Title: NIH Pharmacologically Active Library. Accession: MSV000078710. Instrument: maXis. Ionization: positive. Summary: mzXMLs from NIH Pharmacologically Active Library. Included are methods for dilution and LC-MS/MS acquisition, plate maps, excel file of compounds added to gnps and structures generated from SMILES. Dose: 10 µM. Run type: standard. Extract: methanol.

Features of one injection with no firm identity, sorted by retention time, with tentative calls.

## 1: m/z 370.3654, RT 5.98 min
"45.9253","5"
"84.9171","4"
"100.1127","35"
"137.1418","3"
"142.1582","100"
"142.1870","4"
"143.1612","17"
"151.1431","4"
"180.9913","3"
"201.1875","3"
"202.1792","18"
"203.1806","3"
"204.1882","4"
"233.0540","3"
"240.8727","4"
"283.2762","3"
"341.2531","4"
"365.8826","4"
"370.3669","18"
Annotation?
Best ion formula, uncertain: C23H48NO2+. A better scan would help confirm this. Estimated probability 0.75.
Peaks: 100.1127 C6H14N+ | 142.1582 C9H20N+ | 202.1792 C11H24NO2+ loss of C12H24 | 370.3669 C23H48NO2+ (precursor)

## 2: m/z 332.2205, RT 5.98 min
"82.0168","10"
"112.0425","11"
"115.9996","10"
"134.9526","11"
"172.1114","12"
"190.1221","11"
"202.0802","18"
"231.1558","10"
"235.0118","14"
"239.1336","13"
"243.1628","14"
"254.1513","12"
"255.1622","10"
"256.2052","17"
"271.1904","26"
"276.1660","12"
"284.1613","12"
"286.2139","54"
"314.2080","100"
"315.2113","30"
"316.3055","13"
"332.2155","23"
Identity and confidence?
Best ion formula, uncertain: C20H30NO3+. A better scan would help confirm this. Estimated probability 0.77.
Peaks: 172.1114 C12H14N+ loss of C8H16O3 | 190.1221 C12H16NO+ loss of C8H14O2 | 254.1513 C17H20NO+ loss of C3H10O2 | 256.2052 C18H26N+ loss of C2H4O3 | 284.1613 C18H22NO2+ loss of C2H8O | 286.2139 C19H28NO+ loss of CH2O2 | 314.2080 C20H28NO2+ loss of H2O

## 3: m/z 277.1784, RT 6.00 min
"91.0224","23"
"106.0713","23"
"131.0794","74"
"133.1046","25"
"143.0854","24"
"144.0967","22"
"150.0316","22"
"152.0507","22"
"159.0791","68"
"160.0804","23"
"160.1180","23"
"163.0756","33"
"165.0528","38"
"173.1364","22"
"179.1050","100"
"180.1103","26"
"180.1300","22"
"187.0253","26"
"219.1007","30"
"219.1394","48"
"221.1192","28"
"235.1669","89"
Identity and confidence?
Best ion formula, uncertain: C17H25O3+. A better scan would help confirm this. Estimated probability 0.81.
Peaks: 143.0854 C11H11+ loss of C6H14O3 | 159.0791 C11H11O+ loss of C6H14O2 | 163.0756 C10H11O2+ loss of C7H14O | 165.0528 C9H9O3+ loss of C8H16 | 179.1050 C11H15O2+ loss of C6H10O | 219.1007 C13H15O3+ loss of C4H10 | 219.1394 C14H19O2+ loss of C3H6O | 221.1192 C13H17O3+ loss of C4H8 | 235.1669 C15H23O2+ loss of C2H2O

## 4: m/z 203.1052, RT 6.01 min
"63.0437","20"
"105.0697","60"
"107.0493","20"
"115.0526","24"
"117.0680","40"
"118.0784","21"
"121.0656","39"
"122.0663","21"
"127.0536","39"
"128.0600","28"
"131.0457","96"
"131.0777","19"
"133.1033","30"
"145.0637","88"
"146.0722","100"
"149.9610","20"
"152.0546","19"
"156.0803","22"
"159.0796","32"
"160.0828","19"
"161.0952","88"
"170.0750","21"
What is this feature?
Best ion formula, uncertain: C13H15O2+. Estimated probability 0.57.
Peaks: 63.0437 C2H7O2+ loss of C11H8 | 105.0697 C8H9+ loss of C5H6O2 | 107.0493 C7H7O+ loss of C6H8O | 115.0526 C9H7+ loss of C4H8O2 | 117.0680 C9H9+ loss of C4H6O2 | 121.0656 C8H9O+ loss of C5H6O | 127.0536 C10H7+ loss of C3H8O2 | 145.0637 C10H9O+ loss of C3H6O | 159.0796 C11H11O+ loss of C2H4O | 161.0952 C11H13O+ loss of C2H2O

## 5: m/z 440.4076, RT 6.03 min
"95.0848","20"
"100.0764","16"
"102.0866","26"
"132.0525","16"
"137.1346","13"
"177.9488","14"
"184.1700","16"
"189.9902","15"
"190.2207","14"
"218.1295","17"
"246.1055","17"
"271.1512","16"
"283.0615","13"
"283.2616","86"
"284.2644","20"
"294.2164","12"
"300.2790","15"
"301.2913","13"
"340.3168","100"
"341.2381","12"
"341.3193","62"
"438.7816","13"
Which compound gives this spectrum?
The ion is C27H54NO3+. A better scan would help confirm this. Much of the strong signal is not assigned to this ion.

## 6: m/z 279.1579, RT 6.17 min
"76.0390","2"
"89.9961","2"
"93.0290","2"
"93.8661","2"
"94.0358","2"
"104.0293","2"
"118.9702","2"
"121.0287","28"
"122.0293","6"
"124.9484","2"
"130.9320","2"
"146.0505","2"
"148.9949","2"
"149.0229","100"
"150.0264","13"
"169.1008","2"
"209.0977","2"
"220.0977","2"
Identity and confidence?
Best ion formula, uncertain: C16H23O4+. A better scan would help confirm this. Estimated probability 0.87.
Ranked candidates for C16H22O4 [M+H]+: Dibutyl phthalate, CCCCOC(=O)c1ccccc1C(=O)OCCCC 0.29 | Diisobutyl phthalate, CC(C)COC(=O)c1ccccc1C(=O)OCC(C)C 0.04 | Octyl hydrogen phthalate, CCCCCCCCOC(=O)c1ccccc1C(=O)O 0.03 | not listed 0.64
Peaks: 121.0287 C7H5O2+ loss of C9H18O2 | 149.0229 C8H5O3+ loss of C8H18O

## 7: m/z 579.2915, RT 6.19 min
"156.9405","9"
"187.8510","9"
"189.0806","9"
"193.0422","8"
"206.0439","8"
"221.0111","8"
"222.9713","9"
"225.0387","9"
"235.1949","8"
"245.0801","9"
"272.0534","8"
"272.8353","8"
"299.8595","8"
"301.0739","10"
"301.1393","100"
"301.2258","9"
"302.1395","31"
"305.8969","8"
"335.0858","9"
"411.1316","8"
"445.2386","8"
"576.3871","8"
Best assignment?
Best ion formula, uncertain: C32H44NaO8+. A better scan would help confirm this. Estimated probability 0.85.
Peaks: 335.0858 C18H16NaO5+

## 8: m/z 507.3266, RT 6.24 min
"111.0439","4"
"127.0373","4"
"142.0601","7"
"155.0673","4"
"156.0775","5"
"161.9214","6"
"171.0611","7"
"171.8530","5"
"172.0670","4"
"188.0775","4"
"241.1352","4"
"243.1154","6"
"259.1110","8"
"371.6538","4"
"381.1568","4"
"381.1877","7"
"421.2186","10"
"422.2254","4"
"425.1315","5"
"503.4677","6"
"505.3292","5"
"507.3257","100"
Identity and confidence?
Tentatively CCCCCCCC(=O)OC1CCC2(C)OC2C(O)C2=C(C)C(=O)OC2(OC)CC(C)=CCCC1C (C29H46O7, [M+H]+).

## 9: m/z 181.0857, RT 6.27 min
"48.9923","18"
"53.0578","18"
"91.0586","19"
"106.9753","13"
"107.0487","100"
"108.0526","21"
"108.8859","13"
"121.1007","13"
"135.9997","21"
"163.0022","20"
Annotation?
Best ion formula, uncertain: C10H13O3+. Estimated probability 0.65.
Peaks: 48.9923 HO3+ loss of C10H12 | 107.0487 C7H7O+ loss of C3H6O2

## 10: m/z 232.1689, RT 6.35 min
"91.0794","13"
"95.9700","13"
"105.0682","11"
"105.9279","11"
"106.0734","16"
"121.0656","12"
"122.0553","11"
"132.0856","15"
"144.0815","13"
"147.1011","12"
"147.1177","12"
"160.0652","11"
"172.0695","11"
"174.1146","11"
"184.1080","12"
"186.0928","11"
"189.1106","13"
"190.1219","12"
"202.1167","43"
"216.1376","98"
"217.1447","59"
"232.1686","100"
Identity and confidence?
Best ion formula, uncertain: C15H22NO+.

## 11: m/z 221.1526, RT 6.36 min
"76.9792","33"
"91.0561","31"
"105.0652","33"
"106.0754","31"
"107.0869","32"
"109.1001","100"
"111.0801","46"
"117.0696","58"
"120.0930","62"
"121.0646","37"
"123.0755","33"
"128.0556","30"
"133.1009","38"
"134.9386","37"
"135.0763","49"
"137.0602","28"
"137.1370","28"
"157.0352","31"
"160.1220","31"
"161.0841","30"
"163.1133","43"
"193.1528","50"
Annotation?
Best ion formula, uncertain: C14H21O2+. Much of the strong signal is not assigned to this ion.

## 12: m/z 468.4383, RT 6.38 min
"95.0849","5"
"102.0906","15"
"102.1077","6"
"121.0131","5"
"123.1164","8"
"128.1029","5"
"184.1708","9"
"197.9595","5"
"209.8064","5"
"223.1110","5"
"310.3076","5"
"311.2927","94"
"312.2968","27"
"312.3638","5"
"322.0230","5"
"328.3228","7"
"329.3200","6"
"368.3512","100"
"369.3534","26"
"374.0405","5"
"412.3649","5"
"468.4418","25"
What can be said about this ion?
Tentatively CCCCCCCCCCCCCCCCCC(=O)OCCN1C(C)(C)CC(O)CC1(C)C or a related isomer (C29H57NO3, [M+H]+). Class: Fatty Acyls. A better scan would help confirm this. Estimated probability 0.69.
Ranked candidates for C29H57NO3 [M+H]+: CCCCCCCCCCCCCCCCCC(=O)OCCN1C(C)(C)CC(O)CC1(C)C 0.69 | not listed 0.31
Peaks: 95.0849 C7H11+ | 102.0906 C5H12NO+ | 123.1164 C9H15+ | 184.1708 C11H22NO+ | 310.3076 C20H40NO+ loss of C9H18O2 | 311.2927 C20H39O2+ loss of C9H19NO | 312.3638 C21H46N+ loss of C8H12O3 | 328.3228 C20H42NO2+ loss of C9H16O | 368.3512 C23H46NO2+ loss of C6H12O | 468.4418 C29H58NO3+ (precursor)

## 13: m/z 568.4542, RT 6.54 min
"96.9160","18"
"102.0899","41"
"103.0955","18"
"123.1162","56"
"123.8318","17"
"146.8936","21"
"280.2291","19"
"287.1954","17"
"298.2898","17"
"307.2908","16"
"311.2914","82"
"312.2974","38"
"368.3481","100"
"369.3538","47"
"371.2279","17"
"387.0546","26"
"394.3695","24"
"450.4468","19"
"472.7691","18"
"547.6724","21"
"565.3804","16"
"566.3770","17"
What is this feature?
Best ion formula, uncertain: C33H62NO6+. A better scan would help confirm this.

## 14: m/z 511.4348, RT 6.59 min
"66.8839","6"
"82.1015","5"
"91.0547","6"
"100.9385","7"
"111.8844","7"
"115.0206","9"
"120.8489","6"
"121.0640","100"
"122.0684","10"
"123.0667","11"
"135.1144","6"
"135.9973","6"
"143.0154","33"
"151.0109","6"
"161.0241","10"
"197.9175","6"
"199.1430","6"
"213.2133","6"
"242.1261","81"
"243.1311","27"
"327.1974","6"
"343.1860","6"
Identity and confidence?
Tentatively Thonzonium, CCCCCCCCCCCCCCCC[N+](C)(C)CCN(Cc1ccc(OC)cc1)c1ncccn1 or a related isomer (C32H55N4O, [M]+). Class: Phenol ethers. Estimated probability 0.62.
Ranked candidates for C32H55N4O [M]+: Thonzonium, CCCCCCCCCCCCCCCC[N+](C)(C)CCN(Cc1ccc(OC)cc1)c1ncccn1 0.62 | CCCCCCCCCCCCCCCC[N+](C)(C)CCN(Cc1ccccc1)c1nccc(OC)n1 0.04 | not listed 0.34
Peaks: 91.0547 C7H7+ | 121.0640 C8H9O+ | 242.1261 C14H16N3O+

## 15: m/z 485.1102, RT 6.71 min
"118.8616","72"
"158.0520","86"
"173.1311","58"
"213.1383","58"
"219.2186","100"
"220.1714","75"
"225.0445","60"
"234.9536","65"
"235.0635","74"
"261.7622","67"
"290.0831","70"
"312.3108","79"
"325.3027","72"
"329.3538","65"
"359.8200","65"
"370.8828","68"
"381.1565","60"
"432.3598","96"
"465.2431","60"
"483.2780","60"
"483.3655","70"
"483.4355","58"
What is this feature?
Best ion formula, uncertain: C23H21F3N2NaO3S+. This ion alone may not settle the call. Much of the strong signal is not assigned to this ion.
